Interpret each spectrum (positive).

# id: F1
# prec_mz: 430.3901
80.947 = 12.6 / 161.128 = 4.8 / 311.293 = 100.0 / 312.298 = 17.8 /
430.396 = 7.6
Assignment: Tentative composition C25H52NO4+. This scan alone may not settle the call. Confidence 0.85. RT = 8.1 min

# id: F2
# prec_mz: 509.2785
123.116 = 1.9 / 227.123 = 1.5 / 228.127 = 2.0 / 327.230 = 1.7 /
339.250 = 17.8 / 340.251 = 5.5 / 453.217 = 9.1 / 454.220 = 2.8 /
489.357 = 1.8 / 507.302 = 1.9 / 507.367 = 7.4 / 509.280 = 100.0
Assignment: Precursor loses C4H8 to 453.217. Tentative composition C29H43NaO4P+. Another ion of the same compound would help confirm this. RT = 8.3 min

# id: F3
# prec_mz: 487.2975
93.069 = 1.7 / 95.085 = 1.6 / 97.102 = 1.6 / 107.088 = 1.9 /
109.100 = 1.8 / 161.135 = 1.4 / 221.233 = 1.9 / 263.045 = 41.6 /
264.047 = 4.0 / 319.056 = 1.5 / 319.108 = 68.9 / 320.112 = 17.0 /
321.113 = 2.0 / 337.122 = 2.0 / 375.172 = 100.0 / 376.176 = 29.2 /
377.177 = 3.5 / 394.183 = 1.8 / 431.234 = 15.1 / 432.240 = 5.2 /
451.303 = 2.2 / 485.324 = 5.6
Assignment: Precursor loses C4H8 to 431.234. Peaks explained: 375.172 C21H28O4P+, 319.108 C17H20O4P+, 263.045 C13H12O4P+. [M+H]+ of C29H43O4P; best candidate, uncertain: CC(C)(C)c1cc2c(c(C(C)(C)C)c1)OP(=O)(O)Oc1c(cc(C(C)(C)C)cc1C(C)(C)C)C2. Class: Organic phosphoric acids and derivatives. Confidence 0.58. RT = 8.3 min.
Structure candidates for C29H43O4P [M+H]+, most likely first: CC(C)(C)c1cc2c(c(C(C)(C)C)c1)OP(=O)(O)Oc1c(cc(C(C)(C)C)cc1C(C)(C)C)C2: 58% | other: 42%

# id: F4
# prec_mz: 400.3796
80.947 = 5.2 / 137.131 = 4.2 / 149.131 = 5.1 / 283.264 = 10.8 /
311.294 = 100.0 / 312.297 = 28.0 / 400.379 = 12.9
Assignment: Main product ions: 311.294 C20H39O2+, 149.131 C11H17+, 137.131 C10H17+. Tentative composition C24H50NO3+. Confidence 0.86. RT = 8.3 min.
Structure candidates for C24H50NO3 [M]+, most likely first: 2-hydroxyethyl-dimethyl-(2-octadecanoyloxyethyl)azanium, CCCCCCCCCCCCCCCCCC(=O)OCC[N+](C)(C)CCO: 45% | other: 55%

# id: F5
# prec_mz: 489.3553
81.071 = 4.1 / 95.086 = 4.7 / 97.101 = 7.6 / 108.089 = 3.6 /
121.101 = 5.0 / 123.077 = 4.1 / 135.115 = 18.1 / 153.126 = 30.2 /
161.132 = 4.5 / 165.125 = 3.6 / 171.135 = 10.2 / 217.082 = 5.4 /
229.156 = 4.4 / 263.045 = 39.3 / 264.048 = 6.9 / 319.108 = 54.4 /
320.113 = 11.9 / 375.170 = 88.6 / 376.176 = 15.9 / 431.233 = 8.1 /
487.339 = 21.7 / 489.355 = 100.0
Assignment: Tentative composition C30H49O5+. This spectrum alone may not be enough to confirm it. Much of the strong signal is not assigned to this ion. RT = 8.4 min

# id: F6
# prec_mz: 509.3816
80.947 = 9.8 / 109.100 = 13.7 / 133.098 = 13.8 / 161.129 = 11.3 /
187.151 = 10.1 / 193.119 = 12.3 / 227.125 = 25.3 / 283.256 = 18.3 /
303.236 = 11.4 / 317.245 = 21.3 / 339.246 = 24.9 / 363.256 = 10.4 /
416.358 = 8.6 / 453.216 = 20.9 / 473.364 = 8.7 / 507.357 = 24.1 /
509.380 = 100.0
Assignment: Fragment formulas: 317.245 C21H33O2+, 227.125 C12H19O4+, 109.100 C8H13+. Tentative composition C30H53O6+. RT = 8.4 min

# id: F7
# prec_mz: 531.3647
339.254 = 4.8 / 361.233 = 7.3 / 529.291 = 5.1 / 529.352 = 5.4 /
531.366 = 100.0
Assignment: Tentative composition C30H52NaO6+. Another ion of the same compound would help confirm this. RT = 8.4 min

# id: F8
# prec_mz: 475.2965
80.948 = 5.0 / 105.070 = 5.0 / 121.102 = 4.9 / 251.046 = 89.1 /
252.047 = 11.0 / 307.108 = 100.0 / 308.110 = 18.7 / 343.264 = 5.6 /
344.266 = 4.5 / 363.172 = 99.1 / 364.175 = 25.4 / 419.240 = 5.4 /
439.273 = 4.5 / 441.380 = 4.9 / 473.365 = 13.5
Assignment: Assigned ions: 363.172 C20H28O4P+, 307.108 C16H20O4P+, 105.070 C8H9+. Likely formula C28H43O4P ([M+H]+, ion C28H44O4P+). Class: Organic phosphoric acids and derivatives. Confidence 0.89. RT = 8.6 min.
Structure candidates for C28H43O4P [M+H]+, most likely first: bis(2,4-ditert-butylphenyl) hydrogen phosphate, CC(C)(C)c1ccc(OP(=O)(O)Oc2ccc(C(C)(C)C)cc2C(C)(C)C)c(C(C)(C)C)c1: 30% | bis(2,6-ditert-butylphenyl) hydrogen phosphate, CC(C)(C)c1cccc(C(C)(C)C)c1OP(=O)(O)Oc1c(C(C)(C)C)cccc1C(C)(C)C: 7% | CC(C)(C)CC(C)(C)c1ccc(OP(=O)(O)Oc2ccc(C(C)(C)CC(C)(C)C)cc2)cc1: 4% | bis(3,5-ditert-butylphenyl) hydrogen phosphate, CC(C)(C)c1cc(OP(=O)(O)Oc2cc(C(C)(C)C)cc(C(C)(C)C)c2)cc(C(C)(C)C)c1: 3% | other: 56%

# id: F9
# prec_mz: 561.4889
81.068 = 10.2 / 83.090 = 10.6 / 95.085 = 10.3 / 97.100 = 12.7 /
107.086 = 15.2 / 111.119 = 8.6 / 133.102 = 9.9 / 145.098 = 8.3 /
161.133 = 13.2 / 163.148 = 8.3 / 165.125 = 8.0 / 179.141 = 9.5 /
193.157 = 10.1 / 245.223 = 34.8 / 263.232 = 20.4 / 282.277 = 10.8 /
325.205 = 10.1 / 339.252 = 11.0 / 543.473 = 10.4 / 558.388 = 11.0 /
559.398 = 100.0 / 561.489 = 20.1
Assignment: Tentative composition C36H65O4+. This scan alone may not settle the call. RT = 8.6 min

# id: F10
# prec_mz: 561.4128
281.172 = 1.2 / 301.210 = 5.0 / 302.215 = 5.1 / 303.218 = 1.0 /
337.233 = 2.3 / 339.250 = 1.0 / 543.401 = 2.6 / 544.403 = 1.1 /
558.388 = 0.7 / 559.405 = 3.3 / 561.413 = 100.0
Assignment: Precursor loses H2O to 543.401. Tentative composition C34H57O6+. This scan alone may not settle the call. RT = 9.0 min

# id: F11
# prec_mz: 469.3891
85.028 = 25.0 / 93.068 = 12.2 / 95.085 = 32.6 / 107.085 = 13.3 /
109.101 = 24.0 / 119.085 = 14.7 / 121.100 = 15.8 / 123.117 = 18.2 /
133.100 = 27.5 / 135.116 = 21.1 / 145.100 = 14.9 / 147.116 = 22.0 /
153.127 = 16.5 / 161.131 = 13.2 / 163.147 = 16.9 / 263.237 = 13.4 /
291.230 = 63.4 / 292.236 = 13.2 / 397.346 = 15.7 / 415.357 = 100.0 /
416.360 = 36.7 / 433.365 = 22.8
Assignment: Precursor loses 2 H2O to 433.365, 3 H2O to 415.357. Tentative composition C28H53O5+. This scan alone may not settle the call. Confidence 0.76. RT = 9.0 min.
Structure candidates for C28H52O5 [M+H]+, most likely first: CC(CCCC(C)(O)CCCC(C)C(=O)O)CCCC1(C)CCC2CC(O)C(C)C(C)C2O1: 10% | other: 90%

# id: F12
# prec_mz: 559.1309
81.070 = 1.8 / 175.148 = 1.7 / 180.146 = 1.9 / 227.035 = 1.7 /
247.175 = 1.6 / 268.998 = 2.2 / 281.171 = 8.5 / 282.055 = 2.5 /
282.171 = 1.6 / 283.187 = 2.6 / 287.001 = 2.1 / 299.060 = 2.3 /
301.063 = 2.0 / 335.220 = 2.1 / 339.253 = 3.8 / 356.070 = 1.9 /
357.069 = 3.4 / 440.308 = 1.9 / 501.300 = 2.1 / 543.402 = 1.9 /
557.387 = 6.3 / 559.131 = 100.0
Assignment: Reads as siloxane background ion. This scan alone may not settle the call. Confidence 0.93. RT = 9.0 min

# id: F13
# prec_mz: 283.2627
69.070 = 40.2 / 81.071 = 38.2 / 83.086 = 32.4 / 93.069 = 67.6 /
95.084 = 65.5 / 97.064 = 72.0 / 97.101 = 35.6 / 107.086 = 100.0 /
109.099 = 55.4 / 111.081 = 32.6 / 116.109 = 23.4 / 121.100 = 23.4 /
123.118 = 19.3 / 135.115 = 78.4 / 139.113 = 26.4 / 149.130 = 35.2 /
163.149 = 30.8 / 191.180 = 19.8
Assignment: Fragment formulas: 135.115 C10H15+, 107.086 C8H11+, 97.064 C6H9O+, 95.084 C7H11+, 93.069 C7H9+, 69.070 C5H9+. Likely formula C18H34O2 ([M+H]+, ion C18H35O2+). Confidence 0.83. RT = 9.0 min

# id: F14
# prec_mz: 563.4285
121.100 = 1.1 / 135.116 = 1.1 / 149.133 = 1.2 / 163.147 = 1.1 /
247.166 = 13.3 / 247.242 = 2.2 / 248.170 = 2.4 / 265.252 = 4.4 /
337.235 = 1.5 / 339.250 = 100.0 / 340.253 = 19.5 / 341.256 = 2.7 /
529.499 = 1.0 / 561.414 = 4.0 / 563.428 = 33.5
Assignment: Tentative composition C32H60NaO6+. Confidence 0.59. RT = 9.1 min

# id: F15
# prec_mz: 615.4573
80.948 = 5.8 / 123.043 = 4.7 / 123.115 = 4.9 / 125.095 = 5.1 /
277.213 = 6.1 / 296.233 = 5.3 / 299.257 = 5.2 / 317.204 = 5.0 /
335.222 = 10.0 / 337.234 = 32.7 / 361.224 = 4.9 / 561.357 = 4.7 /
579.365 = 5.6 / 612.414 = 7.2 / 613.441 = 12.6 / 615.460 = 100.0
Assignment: Tentative composition C36H64NaO6+. This scan alone may not settle the call. Confidence 0.70. RT = 9.4 min

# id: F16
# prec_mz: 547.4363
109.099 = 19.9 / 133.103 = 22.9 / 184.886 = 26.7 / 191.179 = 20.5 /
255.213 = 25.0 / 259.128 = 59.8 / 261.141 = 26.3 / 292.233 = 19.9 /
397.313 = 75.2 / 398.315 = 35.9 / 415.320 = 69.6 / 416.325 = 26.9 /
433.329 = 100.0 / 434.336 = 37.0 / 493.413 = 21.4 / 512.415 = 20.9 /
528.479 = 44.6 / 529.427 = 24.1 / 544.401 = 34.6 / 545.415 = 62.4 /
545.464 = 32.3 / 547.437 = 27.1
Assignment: Precursor loses H2O to 529.427. Tentative composition C34H59O5+. This scan alone may not settle the call. RT = 9.5 min

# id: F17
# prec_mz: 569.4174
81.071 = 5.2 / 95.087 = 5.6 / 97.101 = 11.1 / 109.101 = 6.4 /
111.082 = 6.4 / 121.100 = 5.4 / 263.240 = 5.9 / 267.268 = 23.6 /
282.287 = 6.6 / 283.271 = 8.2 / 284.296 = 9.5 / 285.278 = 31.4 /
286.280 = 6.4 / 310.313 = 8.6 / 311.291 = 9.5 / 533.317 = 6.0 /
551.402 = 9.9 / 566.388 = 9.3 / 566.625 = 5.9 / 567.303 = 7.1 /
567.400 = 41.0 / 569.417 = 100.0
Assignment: Precursor loses H2O to 551.402. Tentative composition C34H58NaO5+. Another ion of the same compound would help confirm this. RT = 9.5 min

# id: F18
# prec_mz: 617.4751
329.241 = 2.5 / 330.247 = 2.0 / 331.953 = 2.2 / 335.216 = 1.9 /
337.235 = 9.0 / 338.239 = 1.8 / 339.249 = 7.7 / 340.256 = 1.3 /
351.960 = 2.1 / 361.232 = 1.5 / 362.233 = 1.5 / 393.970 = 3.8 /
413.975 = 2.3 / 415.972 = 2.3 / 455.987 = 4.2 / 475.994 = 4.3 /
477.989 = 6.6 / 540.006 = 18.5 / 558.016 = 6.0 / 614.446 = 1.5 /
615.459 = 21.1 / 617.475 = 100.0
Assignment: Tentative composition C36H66NaO6+. This scan alone may not settle the call. RT = 9.5 min

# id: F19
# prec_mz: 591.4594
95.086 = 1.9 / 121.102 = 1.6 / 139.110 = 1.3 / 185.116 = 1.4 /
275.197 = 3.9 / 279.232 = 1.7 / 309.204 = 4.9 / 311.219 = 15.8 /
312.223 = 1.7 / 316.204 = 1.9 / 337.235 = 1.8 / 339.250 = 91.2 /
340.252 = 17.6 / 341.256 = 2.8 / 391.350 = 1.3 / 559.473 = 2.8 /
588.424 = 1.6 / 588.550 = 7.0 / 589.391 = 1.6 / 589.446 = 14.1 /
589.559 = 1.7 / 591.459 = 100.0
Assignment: Tentative composition C36H63O6+. This scan alone may not settle the call. Confidence 0.76. RT = 9.5 min

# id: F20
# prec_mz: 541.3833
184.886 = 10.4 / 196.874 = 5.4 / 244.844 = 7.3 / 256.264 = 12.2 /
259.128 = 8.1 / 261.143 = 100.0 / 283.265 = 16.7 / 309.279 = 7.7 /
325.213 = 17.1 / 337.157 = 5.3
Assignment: Candidate ion formulas, none certain: C29H53N2O7+ (score 0.23, explains 61%). RT = 9.7 min

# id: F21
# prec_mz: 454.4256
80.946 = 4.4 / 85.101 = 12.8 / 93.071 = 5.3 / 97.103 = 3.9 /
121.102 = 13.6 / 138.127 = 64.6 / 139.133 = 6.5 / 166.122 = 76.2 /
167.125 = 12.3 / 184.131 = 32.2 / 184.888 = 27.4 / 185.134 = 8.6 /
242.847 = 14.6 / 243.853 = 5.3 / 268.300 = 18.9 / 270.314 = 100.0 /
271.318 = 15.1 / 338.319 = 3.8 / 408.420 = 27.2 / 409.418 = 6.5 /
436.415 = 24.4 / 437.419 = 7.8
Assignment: Precursor loses H2O to 436.415, CH2O2 to 408.420. Fragment formulas: 436.415 C28H54NO2+, 408.420 C27H54NO+, 270.314 C18H40N+, 184.131 C10H18NO2+, 166.122 C10H16NO+, 138.127 C9H16N+. Tentatively 10-(octadecylamino)-10-oxodecanoic acid, CCCCCCCCCCCCCCCCCCNC(=O)CCCCCCCCC(=O)O or a related isomer (C28H55NO3, [M+H]+). Class: Fatty Acyls. Confidence 0.68. RT = 9.7 min.
Structure candidates for C28H55NO3 [M+H]+, most likely first: 10-(octadecylamino)-10-oxodecanoic acid, CCCCCCCCCCCCCCCCCCNC(=O)CCCCCCCCC(=O)O: 68% | other: 32%

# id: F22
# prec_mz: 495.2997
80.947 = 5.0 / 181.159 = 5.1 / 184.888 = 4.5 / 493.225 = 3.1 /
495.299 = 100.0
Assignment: Ion formula C29H45NaO3P+; adduct and structure open. Another ion of the same compound would help confirm this. RT = 9.8 min

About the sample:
Species: Homo sapiens
Instrument: maXis
Preparation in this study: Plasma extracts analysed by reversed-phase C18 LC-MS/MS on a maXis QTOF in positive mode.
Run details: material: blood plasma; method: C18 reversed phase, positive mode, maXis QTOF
Dataset: ONR - Human-Plasma - QTOF
Repository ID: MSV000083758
